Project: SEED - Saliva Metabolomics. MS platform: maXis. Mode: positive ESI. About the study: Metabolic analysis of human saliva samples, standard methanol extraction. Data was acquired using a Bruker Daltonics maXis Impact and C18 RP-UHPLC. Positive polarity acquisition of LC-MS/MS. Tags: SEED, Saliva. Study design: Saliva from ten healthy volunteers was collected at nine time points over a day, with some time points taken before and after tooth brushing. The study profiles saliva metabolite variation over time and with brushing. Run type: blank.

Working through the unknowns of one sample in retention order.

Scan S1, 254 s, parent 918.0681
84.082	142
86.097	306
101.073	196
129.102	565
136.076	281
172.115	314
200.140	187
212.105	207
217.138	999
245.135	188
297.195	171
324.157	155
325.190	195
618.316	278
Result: No confident formula. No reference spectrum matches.

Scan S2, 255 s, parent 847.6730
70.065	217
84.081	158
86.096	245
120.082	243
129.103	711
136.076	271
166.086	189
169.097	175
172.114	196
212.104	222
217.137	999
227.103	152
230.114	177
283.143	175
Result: No confident formula. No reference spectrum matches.

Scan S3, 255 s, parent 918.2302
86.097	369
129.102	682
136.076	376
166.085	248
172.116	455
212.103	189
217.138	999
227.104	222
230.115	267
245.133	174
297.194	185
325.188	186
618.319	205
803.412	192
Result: No confident formula. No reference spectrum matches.
